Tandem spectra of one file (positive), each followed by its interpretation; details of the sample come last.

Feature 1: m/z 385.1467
67.0545:1 81.0698:2[C6H9+] 83.0859:1 93.0700:1 95.0489:1 95.0854:2[C7H11+] 107.0855:1 119.0857:1 121.1013:1 125.0961:1 127.0369:4[C4H8NaO3+] 135.0806:1 149.1324:1 151.0397:1 195.0626:22[C8H12NaO4+] 213.0733:32[C8H14NaO5+] 217.8504:1 281.0996:26[C12H18NaO6+] 299.1098:26[C12H20NaO7+] 355.1139:1 367.0850:1 385.1466:100[C16H26NaO9+ (precursor)]
What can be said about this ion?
Likely CC(O)CC(=O)OC(C)CC(=O)OC(C)CC(=O)OC(C)CC(=O)O (C16H26O9, [M+Na]+). RT = 3.8 min.
Structure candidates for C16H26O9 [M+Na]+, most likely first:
CC(O)CC(=O)OC(C)CC(=O)OC(C)CC(=O)OC(C)CC(=O)O (78%)
something else (22%)

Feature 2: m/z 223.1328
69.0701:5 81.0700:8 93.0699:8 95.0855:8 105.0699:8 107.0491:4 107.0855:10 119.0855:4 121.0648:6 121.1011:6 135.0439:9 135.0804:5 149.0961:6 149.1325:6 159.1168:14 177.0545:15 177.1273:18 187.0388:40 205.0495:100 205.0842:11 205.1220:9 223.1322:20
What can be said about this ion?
Composition C13H19O3+; not identified further. RT = 3.8 min

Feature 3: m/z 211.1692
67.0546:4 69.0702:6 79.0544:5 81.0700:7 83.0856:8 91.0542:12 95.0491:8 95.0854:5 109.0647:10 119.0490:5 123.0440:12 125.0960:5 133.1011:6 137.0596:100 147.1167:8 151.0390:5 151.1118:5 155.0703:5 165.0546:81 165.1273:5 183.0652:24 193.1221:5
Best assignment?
Ion formula probably C13H23O2+. Some main peaks are unassigned, so the spectrum may be mixed. RT = 3.8 min

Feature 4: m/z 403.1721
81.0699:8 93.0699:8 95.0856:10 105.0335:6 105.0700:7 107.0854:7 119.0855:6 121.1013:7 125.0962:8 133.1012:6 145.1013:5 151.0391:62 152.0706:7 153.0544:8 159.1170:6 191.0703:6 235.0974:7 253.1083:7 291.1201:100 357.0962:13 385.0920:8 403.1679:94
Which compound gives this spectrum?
Low-mass fragments fit 159.1170 C12H15+, 153.0544 C8H9O3+, 152.0706 C8H10NO2+, 145.1013 C11H13+, 133.1012 C10H13+, 125.0962 C8H13O+, 119.0855 C9H11+, 107.0854 C8H11+, 105.0700 C8H9+, 95.0856 C7H11+, 93.0699 C7H9+, 81.0699 C6H9+. RT = 3.9 min

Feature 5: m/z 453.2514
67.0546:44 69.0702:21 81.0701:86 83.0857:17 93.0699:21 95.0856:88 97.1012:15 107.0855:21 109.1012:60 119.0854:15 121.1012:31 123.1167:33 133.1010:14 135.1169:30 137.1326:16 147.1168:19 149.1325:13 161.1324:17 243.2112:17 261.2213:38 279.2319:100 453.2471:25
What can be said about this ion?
Tentative formulas, best first: C21H41O8S+, score 0.16. Low-mass fragments fit 161.1324 C12H17+, 149.1325 C11H17+, 147.1168 C11H15+, 137.1326 C10H17+, 135.1169 C10H15+, 133.1010 C10H13+, 123.1167 C9H15+, 119.0854 C9H11+, 109.1012 C8H13+, 107.0855 C8H11+, 97.1012 C7H13+, 95.0856 C7H11+, 93.0699 C7H9+, 83.0857 C6H11+, 81.0701 C6H9+, 69.0702 C5H9+, 67.0546 C5H7+. RT = 3.9 min

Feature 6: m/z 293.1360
67.0546:12[C5H7+] 81.0700:19[C6H9+] 93.0699:16[C7H9+] 95.0855:38[C7H11+] 105.0698:11[C8H9+] 107.0855:14[C8H11+] 109.0648:12[C7H9O+] 109.1012:48[C8H13+] 119.0855:11[C9H11+] 121.1011:31 123.0804:10[C8H11O+] 125.0233:34[C6H5O3+] 125.0961:10[C8H13O+] 131.0854:10[C10H11+] 139.0389:14[C7H7O3+] 145.1010:10[C11H13+] 149.0961:10[C10H13O+] 167.0339:15[C8H7O4+] 185.0444:42[C8H9O5+] 233.0808:14 275.2006:45 293.1362:100[C14H22NaO5+ (precursor)]
Best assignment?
Ion C14H22NaO5+, likely [M+Na]+ of C14H22O5; structure open. RT = 3.9 min

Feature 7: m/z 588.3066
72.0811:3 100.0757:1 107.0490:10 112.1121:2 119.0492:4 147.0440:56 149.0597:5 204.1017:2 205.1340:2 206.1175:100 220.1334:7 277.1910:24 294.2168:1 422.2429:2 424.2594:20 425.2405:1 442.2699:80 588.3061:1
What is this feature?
Tentative formulas, best first: C34H42N3O6+, score 0.44. Low-mass fragments fit 107.0490 C7H7O+. RT = 4.0 min

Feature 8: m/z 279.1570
67.0546:9[C5H7+] 69.0702:5[C5H9+] 81.0700:18[C6H9+] 93.0699:6[C7H9+] 95.0855:20[C7H11+] 107.0855:7[C8H11+] 109.1012:11[C8H13+] 111.0804:4[C7H11O+] 119.0857:4[C9H11+] 121.1012:9 123.1168:4[C9H15+] 125.0599:4[C7H9O2+] 125.0960:6[C8H13O+] 133.1011:5[C10H13+] 135.1167:6[C10H15+] 141.0909:5[C8H13O2+] 147.1169:4[C11H15+] 149.1324:4[C11H17+] 161.1326:3[C12H17+] 261.1476:5 261.1846:3 279.1568:100[C14H24NaO4+ (precursor)]
Identity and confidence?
Ion formula probably C14H24NaO4+. RT = 4.0 min

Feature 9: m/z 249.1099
81.0701:12[C6H9+] 85.0284:9[C4H5O2+] 93.0699:19[C7H9+] 95.0855:14[C7H11+] 105.0699:11[C8H9+] 107.0855:18[C8H11+] 113.0233:30[C5H5O3+] 119.0856:16[C9H11+] 121.1012:22 133.1011:12[C10H13+] 135.0804:9[C9H11O+] 143.0854:10[C11H11+] 145.1011:10[C11H13+] 147.1167:10[C11H15+] 157.1013:15[C12H13+] 161.0961:9[C11H13O+] 175.1118:10[C12H15O+] 185.1322:13 203.1431:19 213.1275:12 231.1381:31 249.1097:100[C12H18NaO4+ (precursor)]
Best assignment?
Ion formula probably C12H18NaO4+. This ion alone may not settle the call. RT = 4.0 min

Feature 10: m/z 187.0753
67.0545:1[C5H7+] 69.0338:2[C4H5O+] 81.0336:2[C5H5O+] 81.0700:2 85.0284:1[C4H5O2+] 91.0542:2[C7H7+] 93.0699:1 95.0855:1 105.0699:2[C8H9+] 107.0854:1 109.1010:1 115.0537:1[C9H7+] 117.0697:2[C9H9+] 119.0854:2 128.0618:2[C10H8+•] 131.0854:7[C10H11+] 141.0697:3[C11H9+] 143.0854:2[C11H11+] 145.1011:13 159.0802:2[C11H11O+] 159.1168:5 187.0752:100[C12H11O2+ (precursor)]
Identity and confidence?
Composition C12H11O2+; not identified further. RT = 4.0 min

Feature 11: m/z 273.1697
55.0547:5[C4H7+] 67.0546:7[C5H7+] 71.0494:65[C4H7O+] 81.0700:2 83.0856:7[C6H11+] 95.0491:14[C6H7O+] 97.1012:17[C7H13+] 107.0491:84[C7H7O+] 107.0856:2 113.0596:78[C6H9O2+] 119.0491:6[C8H7O+] 121.0647:4 123.0440:4[C7H7O2+] 125.0960:21[C8H13O+] 143.1066:8[C8H15O2+] 147.0440:63[C9H7O2+] 149.0597:9[C9H9O2+] 153.0182:100 167.0702:49 171.0287:4 173.0809:3 273.1670:3[C14H25O5+ (precursor)]
Annotation?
Ion formula probably C14H25O5+. RT = 4.1 min

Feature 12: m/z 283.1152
67.0546:4[C5H7+] 69.0702:4[C5H9+] 81.0701:8[C6H9+] 93.0699:5[C7H9+] 95.0856:8[C7H11+] 107.0858:5[C8H11+] 109.1013:4[C8H13+] 111.0442:4[C6H7O2+] 111.0806:3[C7H11O+] 121.0284:24[C7H5O2+] 121.1013:4 123.1170:3[C9H15+] 125.0962:4[C8H13O+] 129.0545:4[C6H9O3+] 135.1167:3[C10H15+] 139.0395:3[C7H7O3+] 179.1050:4[C9H16NaO2+] 195.0806:5 223.0942:16[C10H16NaO4+] 237.0916:3 265.1791:4 283.1157:100[C12H20NaO6+ (precursor)]
What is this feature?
Ion formula probably C12H20NaO6+. RT = 4.1 min

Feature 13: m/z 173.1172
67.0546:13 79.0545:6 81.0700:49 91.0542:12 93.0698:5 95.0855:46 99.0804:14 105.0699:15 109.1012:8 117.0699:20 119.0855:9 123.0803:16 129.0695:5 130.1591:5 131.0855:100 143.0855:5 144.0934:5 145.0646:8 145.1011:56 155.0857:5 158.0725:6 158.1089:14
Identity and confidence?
Ion C9H17O3+, likely [M+H]+ of C9H16O3; structure open. RT = 4.2 min

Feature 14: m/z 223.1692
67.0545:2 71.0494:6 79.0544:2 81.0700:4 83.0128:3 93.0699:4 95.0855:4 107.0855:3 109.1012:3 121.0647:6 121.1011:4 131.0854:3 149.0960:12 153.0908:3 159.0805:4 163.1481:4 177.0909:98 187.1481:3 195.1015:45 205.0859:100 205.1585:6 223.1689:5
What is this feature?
Ion formula probably C14H23O2+. Some main peaks are unassigned, so the spectrum may be mixed. RT = 4.2 min

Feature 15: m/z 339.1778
67.0546:4[C5H7+] 81.0701:8[C6H9+] 93.0698:6[C7H9+] 95.0855:9[C7H11+] 105.0333:4[C7H5O+] 105.0699:3[C8H9+] 107.0856:7[C8H11+] 109.1011:7[C8H13+] 118.0861:8 121.1011:5 123.1165:4[C9H15+] 125.0959:4[C8H13O+] 133.1014:5[C10H13+] 135.1165:3[C10H15+] 145.1013:3[C11H13+] 147.1173:4[C11H15+] 151.1119:6[C10H15O+] 163.0730:15[C8H12NaO2+] 199.0939:6[C8H16NaO4+] 307.0971:4 321.1665:4[C16H26NaO5+] 339.1777:100[C16H28NaO6+ (precursor)]
Identity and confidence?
Ion formula probably C16H28NaO6+. This ion alone may not settle the call. RT = 4.2 min

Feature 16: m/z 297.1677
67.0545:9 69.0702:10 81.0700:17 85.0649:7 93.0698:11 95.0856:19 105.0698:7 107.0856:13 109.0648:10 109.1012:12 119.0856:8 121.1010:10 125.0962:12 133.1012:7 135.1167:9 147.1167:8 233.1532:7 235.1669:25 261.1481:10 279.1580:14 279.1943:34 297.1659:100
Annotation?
Losses from the precursor: H2O to 279.1580. Low-mass fragments fit 147.1167 C11H15+, 135.1167 C10H15+, 133.1012 C10H13+, 125.0962 C8H13O+, 119.0856 C9H11+, 109.1012 C8H13+, 109.0648 C7H9O+, 107.0856 C8H11+, 105.0698 C8H9+, 95.0856 C7H11+, 93.0698 C7H9+, 85.0649 C5H9O+, 81.0700 C6H9+, 69.0702 C5H9+, 67.0545 C5H7+. RT = 4.2 min

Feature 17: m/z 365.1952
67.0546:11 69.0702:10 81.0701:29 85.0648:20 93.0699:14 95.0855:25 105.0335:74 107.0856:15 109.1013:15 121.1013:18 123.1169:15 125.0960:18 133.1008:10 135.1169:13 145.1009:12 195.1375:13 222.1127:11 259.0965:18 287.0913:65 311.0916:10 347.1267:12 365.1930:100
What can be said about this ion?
Low-mass fragments fit 145.1009 C11H13+, 135.1169 C10H15+, 133.1008 C10H13+, 125.0960 C8H13O+, 123.1169 C9H15+, 109.1013 C8H13+, 107.0856 C8H11+, 95.0855 C7H11+, 93.0699 C7H9+, 85.0648 C5H9O+, 81.0701 C6H9+, 69.0702 C5H9+, 67.0546 C5H7+. RT = 4.3 min

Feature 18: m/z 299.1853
55.0547:4 67.0546:5[C5H7+] 69.0338:22[C4H5O+] 79.0543:3 81.0700:50[C6H9+] 93.0699:2 95.0855:72[C7H11+] 99.0805:9[C6H11O+] 105.0700:3 123.0803:39[C8H11O+] 141.0909:21[C8H13O2+] 256.0727:7 283.0606:4 284.0678:100
Which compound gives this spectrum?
Composition C16H27O5+; not identified further. RT = 4.3 min.
Structure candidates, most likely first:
2,3,10,11-tetrahydropyrenophorol, CC1CCC(O)CCC(=O)OC(C)CCC(O)CCC(=O)O1 as [M+H-H2O]+ (7%)
CC1CCC(O)CCC(=O)OC(C)CCCC=CC(=O)O1 as [M+H]+ (in silico) (5%)
something else (88%)

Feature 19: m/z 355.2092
67.0546:4 69.0701:4 81.0700:6[C6H9+] 85.0649:3 93.0699:5[C7H9+] 95.0854:8[C7H11+] 105.0334:5[C7H5O+] 107.0855:5[C8H11+] 109.1011:7[C8H13+] 119.0855:5[C9H11+] 121.1013:7 125.0959:4 133.1011:5[C10H13+] 135.1167:4[C10H15+] 255.1018:7 275.1992:7 293.2086:100[C16H30NaO3+] 299.0544:7 323.0904:4 337.1454:5 337.1987:5[C17H30NaO5+] 355.2085:71[C17H32NaO6+ (precursor)]
What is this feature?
Ion formula probably C17H32NaO6+. This ion alone may not settle the call. RT = 4.3 min

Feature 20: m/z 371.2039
67.0546:2[C5H7+] 69.0702:2[C5H9+] 81.0701:7[C6H9+] 93.0699:2[C7H9+] 95.0855:7[C7H11+] 99.0804:2[C6H11O+] 105.0335:2[C7H5O+] 105.0700:2[C8H9+] 107.0854:3[C8H11+] 109.1013:2[C8H13+] 119.0853:2[C9H11+] 121.1011:4 123.0805:3[C8H11O+] 133.1014:2 135.1165:2[C10H15+] 145.1011:2[C11H13+] 147.1170:2[C11H15+] 163.1121:1 195.0991:20[C9H16NaO3+] 199.0940:40[C8H16NaO4+] 245.0821:1 371.2054:100[C17H32NaO7+ (precursor)]
Identity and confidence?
Ion C17H32NaO7+, likely [M+Na]+ of C17H32O7; structure open. RT = 4.3 min

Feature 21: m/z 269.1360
67.0546:6[C5H7+] 69.0702:5[C5H9+] 81.0701:10[C6H9+] 93.0699:7[C7H9+] 95.0855:13[C7H11+] 105.0699:5[C8H9+] 107.0855:7[C8H11+] 109.1011:6[C8H13+] 117.0698:5[C9H9+] 119.0855:6[C9H11+] 121.1013:6 125.0962:7[C8H13O+] 131.0856:5[C10H11+] 145.1010:7[C11H13+] 159.1168:27 173.1324:6 187.1480:7 209.1150:6[C10H18NaO3+] 223.0867:25 251.0818:22 251.1255:8[C12H20NaO4+] 269.1357:100[C12H22NaO5+ (precursor)]
Which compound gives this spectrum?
Ion formula probably C12H22NaO5+. May be an in-source fragment. RT = 4.3 min

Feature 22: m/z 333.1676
67.0545:4[C5H7+] 81.0700:8[C6H9+] 93.0699:6[C7H9+] 95.0856:8[C7H11+] 105.0699:4[C8H9+] 107.0855:6[C8H11+] 109.1011:5[C8H13+] 119.0856:4[C9H11+] 121.1011:7 133.1011:4[C10H13+] 135.1169:5[C10H15+] 145.1011:4[C11H13+] 147.1168:4[C11H15+] 149.1326:3[C11H17+] 159.1170:4[C12H15+] 271.1667:8[C16H24NaO2+] 315.1579:3 315.1951:4 317.0556:8 318.0361:7 318.0648:5 333.1676:100[C17H26NaO5+ (precursor)]
Annotation?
Ion formula probably C17H26NaO5+. This ion alone may not settle the call. RT = 4.4 min

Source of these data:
Source given for the study: environmental samples
MS platform: Q Exactive
Method: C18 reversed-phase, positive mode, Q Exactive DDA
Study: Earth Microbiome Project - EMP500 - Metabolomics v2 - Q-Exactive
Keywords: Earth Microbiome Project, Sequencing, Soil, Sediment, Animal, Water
